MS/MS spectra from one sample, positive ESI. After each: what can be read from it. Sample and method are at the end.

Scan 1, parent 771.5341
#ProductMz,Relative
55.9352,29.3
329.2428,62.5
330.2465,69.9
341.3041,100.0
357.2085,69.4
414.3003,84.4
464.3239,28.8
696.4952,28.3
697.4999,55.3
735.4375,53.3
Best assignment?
Unassigned. tR 398 s.

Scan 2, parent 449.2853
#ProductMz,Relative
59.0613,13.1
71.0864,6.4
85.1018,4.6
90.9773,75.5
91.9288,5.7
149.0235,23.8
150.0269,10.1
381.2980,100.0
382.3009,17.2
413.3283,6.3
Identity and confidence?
Small ions: 71.0864 C5H11+, 59.0613 C2H7N2+. tR 399 s.

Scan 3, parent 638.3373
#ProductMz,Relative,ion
57.0708,23.6,C4H9+
223.0520,87.6,
271.2057,17.9,C19H27O+
279.1147,38.7,
335.1773,13.8,
453.1233,27.8,C21H27O7P2+
509.1858,50.0,C25H35O7P2+
565.2485,26.8,C29H43O7P2+ loss of C4H11N
621.3112,100.0,C33H51O7P2+ loss of NH3
622.3143,29.2,
Best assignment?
[M+NH4]+ of C33H50O7P2; best candidate, uncertain: CC(C)(C)c1ccc(OP2OCC3(CO2)COP(=O)(Oc2ccc(C(C)(C)C)cc2C(C)(C)C)OC3)c(C(C)(C)C)c1. tR 401 s.
Candidates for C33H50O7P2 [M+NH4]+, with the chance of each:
  CC(C)(C)c1ccc(OP2OCC3(CO2)COP(=O)(Oc2ccc(C(C)(C)C)cc2C(C)(C)C)OC3)c(C(C)(C)C)c1: 0.55
  other: 0.45

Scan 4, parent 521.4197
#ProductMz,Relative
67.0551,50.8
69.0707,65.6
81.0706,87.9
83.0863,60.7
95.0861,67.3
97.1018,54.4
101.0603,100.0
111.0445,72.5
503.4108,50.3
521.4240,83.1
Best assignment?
Mass differences fit H2O to 503.4108. Small ions: 97.1018 C7H13+, 95.0861 C7H11+, 83.0863 C6H11+, 81.0706 C6H9+, 69.0707 C5H9+, 67.0551 C5H7+. tR 401 s.

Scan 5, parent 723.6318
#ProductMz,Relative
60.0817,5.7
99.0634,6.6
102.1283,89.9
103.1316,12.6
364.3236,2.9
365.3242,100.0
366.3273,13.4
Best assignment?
Small ions: 102.1283 C6H16N+, 60.0817 C3H10N+. tR 402 s.

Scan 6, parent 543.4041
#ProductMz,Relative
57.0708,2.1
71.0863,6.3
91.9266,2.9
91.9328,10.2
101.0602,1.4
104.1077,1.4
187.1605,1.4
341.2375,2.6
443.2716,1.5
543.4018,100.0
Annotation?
Tentative composition C32H56NaO5+. Another ion of the same compound would help confirm this. tR 403 s.

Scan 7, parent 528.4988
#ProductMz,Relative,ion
57.0707,61.6,C4H9+
71.0863,85.2,C5H11+
85.1019,60.0,C6H13+
101.0603,28.9,C5H9O2+
111.0443,32.7,C6H7O2+
129.0548,43.0,C6H9O3+
147.0651,28.5,C6H11O4+
311.2591,35.1,
483.4314,100.0,
511.4211,61.5,
Identity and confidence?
Ion C32H66NO4+, likely [M+NH4]+ of C32H62O4; structure open. Likely class: Fatty Acyls. tR 403 s.
Candidates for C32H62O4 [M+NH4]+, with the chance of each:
  bis(11-methyldodecyl) hexanedioate, CC(C)CCCCCCCCCCOC(=O)CCCCC(=O)OCCCCCCCCCCC(C)C: 0.23
  ditridecyl hexanedioate, CCCCCCCCCCCCCOC(=O)CCCCC(=O)OCCCCCCCCCCCCC: 0.06
  bis(3-butylnonyl) hexanedioate, CCCCCCC(CCCC)CCOC(=O)CCCCC(=O)OCCC(CCCC)CCCCCC: 0.05
  other: 0.66

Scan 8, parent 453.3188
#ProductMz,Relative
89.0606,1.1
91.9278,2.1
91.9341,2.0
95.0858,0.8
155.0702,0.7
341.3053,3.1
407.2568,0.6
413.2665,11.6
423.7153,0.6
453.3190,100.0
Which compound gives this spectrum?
Tentative composition C24H46NaO6+. tR 403 s.

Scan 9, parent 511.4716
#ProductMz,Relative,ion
57.0708,55.0,C4H9+
71.0863,69.3,C5H11+
85.1019,45.1,C6H13+
101.0604,24.6,C5H9O2+
129.0549,29.6,C6H9O3+
147.0653,24.8,C6H11O4+
217.1333,25.9,
465.2503,35.7,
483.4315,100.0,
484.4348,25.8,
What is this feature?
The ion is C32H63O4+. Likely class: Fatty Acyls. tR 404 s.

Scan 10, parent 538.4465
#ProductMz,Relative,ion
67.0550,34.5,C5H7+
69.0708,40.7,C5H9+
81.0706,59.2,C6H9+
83.0861,34.0,C6H11+
95.0860,42.8,C7H11+
97.1017,37.3,C7H13+
101.0603,58.9,C5H9O2+
111.0443,39.7,C6H7O2+
503.4093,55.0,C32H55O4+ loss of H2O + NH3
521.4207,100.0,C32H57O5+ loss of NH3
What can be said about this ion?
Ion C32H60NO5+, likely [M+NH4]+ of C32H56O5; structure open. This scan alone may not settle the call. tR 404 s.

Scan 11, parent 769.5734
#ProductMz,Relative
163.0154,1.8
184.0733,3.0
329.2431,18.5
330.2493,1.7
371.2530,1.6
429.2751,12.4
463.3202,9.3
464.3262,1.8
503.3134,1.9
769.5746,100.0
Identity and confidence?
Tentative composition C42H83NaO8P+. Another ion of the same compound would help confirm this. tR 405 s.

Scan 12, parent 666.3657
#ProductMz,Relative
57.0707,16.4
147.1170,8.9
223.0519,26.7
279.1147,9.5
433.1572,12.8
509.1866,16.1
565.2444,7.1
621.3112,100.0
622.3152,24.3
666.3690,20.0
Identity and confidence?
Mass differences fit C2H7N to 621.3112. Small ions: 57.0707 C4H9+. tR 406 s.

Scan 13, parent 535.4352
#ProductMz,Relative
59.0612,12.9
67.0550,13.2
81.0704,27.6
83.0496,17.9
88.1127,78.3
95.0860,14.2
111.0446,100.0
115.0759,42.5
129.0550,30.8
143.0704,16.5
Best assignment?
Small ions: 95.0860 C7H11+, 88.1127 C5H14N+, 81.0704 C6H9+, 67.0550 C5H7+, 59.0612 C2H7N2+. tR 406 s.

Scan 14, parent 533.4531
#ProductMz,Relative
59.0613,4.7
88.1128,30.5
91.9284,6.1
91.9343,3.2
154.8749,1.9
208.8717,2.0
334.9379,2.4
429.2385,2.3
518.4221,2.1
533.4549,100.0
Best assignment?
The ion is C32H62NaO4+. Another ion of the same compound would help confirm this. tR 407 s.

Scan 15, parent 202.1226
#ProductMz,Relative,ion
102.0918,1.0,
145.0887,1.3,
173.0840,1.2,
174.0915,43.2,C11H12NO+ loss of C2H4
175.0950,3.8,
202.1228,100.0,precursor
Identity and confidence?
[M+H]+ of C13H15NO; best candidate, uncertain: 6-ethoxy-2,4-dimethylquinoline, CCOc1ccc2nc(C)cc(C)c2c1. Likely class: Quinolines and derivatives. tR 408 s.
Candidates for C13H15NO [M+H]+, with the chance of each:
  6-ethoxy-2,4-dimethylquinoline, CCOc1ccc2nc(C)cc(C)c2c1: 0.67
  other: 0.33

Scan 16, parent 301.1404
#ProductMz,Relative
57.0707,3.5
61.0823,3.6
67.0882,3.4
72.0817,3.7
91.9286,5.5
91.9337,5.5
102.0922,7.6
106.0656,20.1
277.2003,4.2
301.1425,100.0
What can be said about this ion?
Small ions: 106.0656 C7H8N+, 72.0817 C4H10N+, 57.0707 C4H9+. tR 408 s.

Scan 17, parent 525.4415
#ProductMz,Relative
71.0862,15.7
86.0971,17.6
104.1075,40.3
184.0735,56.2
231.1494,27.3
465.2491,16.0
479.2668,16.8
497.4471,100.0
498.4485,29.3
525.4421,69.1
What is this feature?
Mass differences fit CO to 497.4471. Small ions: 104.1075 C5H14NO+, 86.0971 C5H12N+, 71.0862 C5H11+. tR 408 s.

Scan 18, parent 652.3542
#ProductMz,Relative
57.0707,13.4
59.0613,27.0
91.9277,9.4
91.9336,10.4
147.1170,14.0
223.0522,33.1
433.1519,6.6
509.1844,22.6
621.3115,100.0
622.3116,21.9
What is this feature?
Mass differences fit CH5N to 621.3115. Small ions: 59.0613 C2H7N2+, 57.0707 C4H9+. tR 408 s.

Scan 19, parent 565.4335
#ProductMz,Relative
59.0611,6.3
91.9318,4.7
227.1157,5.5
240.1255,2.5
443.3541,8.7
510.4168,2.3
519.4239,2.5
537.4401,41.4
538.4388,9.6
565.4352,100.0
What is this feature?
Mass differences fit CO to 537.4401. Small ions: 59.0611 C2H7N2+. tR 409 s.

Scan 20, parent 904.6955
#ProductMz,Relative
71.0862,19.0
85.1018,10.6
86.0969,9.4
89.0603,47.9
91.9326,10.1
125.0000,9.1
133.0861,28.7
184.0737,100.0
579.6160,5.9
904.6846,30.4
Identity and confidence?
Small ions: 89.0603 C4H9O2+, 86.0969 C5H12N+, 85.1018 C6H13+, 71.0862 C5H11+. tR 410 s.

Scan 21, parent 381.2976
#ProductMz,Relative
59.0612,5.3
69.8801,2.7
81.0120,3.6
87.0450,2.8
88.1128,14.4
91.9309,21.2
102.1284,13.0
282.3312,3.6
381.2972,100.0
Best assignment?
The ion is C21H42NaO4+. Another ion of the same compound would help confirm this. tR 411 s.

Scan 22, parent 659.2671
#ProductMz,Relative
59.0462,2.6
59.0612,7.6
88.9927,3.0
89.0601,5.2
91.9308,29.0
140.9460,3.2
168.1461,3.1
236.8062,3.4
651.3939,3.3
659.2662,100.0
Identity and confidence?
Tentative composition C33H50KO7P2+. Another ion of the same compound would help confirm this. tR 412 s.

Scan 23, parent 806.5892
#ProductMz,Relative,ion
60.0815,2.9,
86.0971,15.8,C5H12N+
104.1074,2.8,
125.0001,10.3,C2H6O4P+
184.0736,100.0,
185.0766,4.0,
756.5477,5.4,
774.5650,4.3,C42H81NO9P+ loss of CH4O
788.5796,2.6,
Annotation?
Tentatively the lipid PC 35:1;O2 (C43H84NO10P, [M+H]+). tR 412 s.

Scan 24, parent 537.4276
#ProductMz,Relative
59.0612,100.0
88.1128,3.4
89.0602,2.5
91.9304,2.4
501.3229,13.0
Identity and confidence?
Small ions: 59.0612 C2H7N2+. Ranked ion formulas (unconfirmed): C31H57N2O5+ 0.11. tR 415 s.

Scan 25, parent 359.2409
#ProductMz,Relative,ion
57.0707,19.2,C4H9+
71.0863,20.1,C5H11+
81.0706,10.4,C6H9+
85.1019,6.6,C6H13+
91.9307,14.6,
95.0861,17.9,C7H11+
97.1018,3.8,C7H13+
267.2685,5.6,
341.3054,20.8,
359.2407,100.0,precursor
Annotation?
Ion C17H36NaO6+, likely [M+Na]+ of C17H36O6; structure open. Likely class: Organooxygen compounds. Another ion of the same compound would help confirm this. tR 415 s.

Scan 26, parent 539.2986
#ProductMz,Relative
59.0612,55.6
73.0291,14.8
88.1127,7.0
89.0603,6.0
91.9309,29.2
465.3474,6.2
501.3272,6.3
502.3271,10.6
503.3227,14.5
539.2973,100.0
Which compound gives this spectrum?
Mass differences fit HCl to 503.3227. Small ions: 89.0603 C4H9O2+, 88.1127 C5H14N+, 73.0291 C3H5O2+, 59.0612 C2H7N2+. tR 416 s.

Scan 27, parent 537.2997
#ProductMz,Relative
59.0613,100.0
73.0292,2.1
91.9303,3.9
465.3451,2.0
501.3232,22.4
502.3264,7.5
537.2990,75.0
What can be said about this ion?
Mass differences fit HCl to 501.3232. Small ions: 59.0613 C2H7N2+. tR 417 s.

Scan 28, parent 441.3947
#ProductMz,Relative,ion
57.0707,23.3,C4H9+
59.0613,100.0,
71.0864,38.5,C5H11+
85.1018,24.8,C6H13+
88.1127,5.3,
91.9304,5.5,
101.0606,31.9,C5H9O2+
111.0447,27.4,C6H7O2+
129.0551,35.1,C6H9O3+
147.0648,32.8,C6H11O4+
Identity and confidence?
Ion C27H53O4+, likely [M+H]+ of C27H52O4; structure open. Likely class: Fatty Acyls. tR 421 s.
Candidates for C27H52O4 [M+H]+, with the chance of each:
  CCCCCCCCCCCCCOC(=O)CCCCC(=O)OCCCCCCCC (in silico): 0.14
  other: 0.86

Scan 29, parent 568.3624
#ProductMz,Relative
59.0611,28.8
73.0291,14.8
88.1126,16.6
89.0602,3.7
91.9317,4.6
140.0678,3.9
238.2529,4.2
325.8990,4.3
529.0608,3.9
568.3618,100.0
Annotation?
Tentative composition C29H55KNO7+. Another ion of the same compound would help confirm this. tR 422 s.

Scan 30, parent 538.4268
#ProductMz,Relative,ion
59.0612,34.5,
60.0815,6.5,C3H10N+
71.0863,7.4,C5H11+
73.0291,10.4,C3H5O2+
86.0969,10.4,C5H12N+
89.0607,8.2,
91.9306,10.4,
104.1075,100.0,C5H14NO+
184.0738,19.3,
538.4278,41.5,precursor
Identity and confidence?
Tentatively the lipid LPC O-20:0 (C28H60NO6P, [M+H]+). tR 426 s.

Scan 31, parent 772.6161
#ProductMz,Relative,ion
57.0707,24.9,C4H9+
71.0863,35.4,C5H11+
85.1018,11.2,C6H13+
89.0603,100.0,C4H9O2+
91.9331,12.7,
133.0861,39.5,C6H13O3+
177.1131,9.4,C8H17O4+
184.0742,9.4,
755.5795,9.4,
772.6180,43.0,precursor
Which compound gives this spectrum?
[M+NH4]+ of C40H82O12; a weak lead is CCCCCCCCCCCCCCCCCCOCCOCCOCCOCCOCCOCCOCCOCCOCCOCCOCCO or something close to it. Likely class: Organooxygen compounds. tR 428 s.
Candidates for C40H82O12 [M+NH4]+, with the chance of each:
  CCCCCCCCCCCCCCCCCCOCCOCCOCCOCCOCCOCCOCCOCCOCCOCCOCCO: 0.62
  other: 0.38

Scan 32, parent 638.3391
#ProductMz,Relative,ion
57.0708,10.1,C4H9+
59.0611,7.8,
86.1017,7.7,
147.1174,14.9,C11H15+
223.0506,24.0,C4H17O6P2+
319.1608,8.7,
321.0286,28.5,C11H15O7P2+
377.0919,8.7,C15H23O7P2+
621.3113,100.0,C33H51O7P2+ loss of NH3
622.3126,14.4,
Which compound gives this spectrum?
Ion C33H54NO7P2+, likely [M+NH4]+ of C33H50O7P2; structure open. This scan alone may not settle the call. tR 431 s.
Candidates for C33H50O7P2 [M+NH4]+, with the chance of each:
  CC(C)(C)c1ccc(OP2OCC3(CO2)COP(=O)(Oc2ccc(C(C)(C)C)cc2C(C)(C)C)OC3)c(C(C)(C)C)c1: 0.36
  CC(C)(C)c1ccc(OP2(=O)OCC3(CO2)COP(=O)(c2ccc(C(C)(C)C)cc2C(C)(C)C)OC3)c(C(C)(C)C)c1 (in silico): 0.03
  other: 0.61

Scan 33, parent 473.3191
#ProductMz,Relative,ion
59.0612,77.2,
88.1129,12.8,
249.0678,50.0,C13H14O3P+
305.1310,72.5,C17H22O3P+
361.1923,100.0,C21H30O3P+
362.1970,13.5,
413.2672,38.4,
417.2548,50.5,C25H38O3P+ loss of C4H8
418.2549,11.8,
473.3155,29.6,precursor
What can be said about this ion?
Ion C29H46O3P+, likely [M+H]+ of C29H45O3P; structure open. Likely class: Benzene and substituted derivatives. This scan alone may not settle the call. tR 433 s.
Candidates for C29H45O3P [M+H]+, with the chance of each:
  bis(2,4-ditert-butylphenyl) methyl phosphite, COP(Oc1ccc(C(C)(C)C)cc1C(C)(C)C)Oc1ccc(C(C)(C)C)cc1C(C)(C)C: 0.17
  CC(C)(C)c1ccc(OP(C)(=O)Oc2ccc(C(C)(C)C)cc2C(C)(C)C)c(C(C)(C)C)c1: 0.15
  other: 0.68

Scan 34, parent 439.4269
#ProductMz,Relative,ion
59.0613,6.7,C2H7N2+
74.0609,93.8,C3H8NO+
84.0815,18.3,C5H10N+
87.0447,7.4,C4H7O2+
91.9275,7.2,
91.9334,12.0,
102.1284,100.0,C6H16N+
103.1315,12.2,
284.2965,7.4,C18H38NO+
439.4255,71.1,precursor
Which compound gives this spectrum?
[M+H]+ of C27H54N2O2; a weak lead is CCCCCCCCCCCCCCCCCC(=O)NC1CC(C)(C)N(O)C(C)(C)C1 or something close to it. tR 435 s.
Candidates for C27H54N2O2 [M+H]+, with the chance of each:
  CCCCCCCCCCCCCCCCCC(=O)NC1CC(C)(C)N(O)C(C)(C)C1: 0.57
  other: 0.43

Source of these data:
Sample origin: Homo sapiens
Acquired on: Q-Exactive
Preparation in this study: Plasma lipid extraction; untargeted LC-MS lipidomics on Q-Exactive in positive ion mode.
Clinical group: normal control
Material: plasma
Method: positive mode LC-MS, Q-Exactive
Project: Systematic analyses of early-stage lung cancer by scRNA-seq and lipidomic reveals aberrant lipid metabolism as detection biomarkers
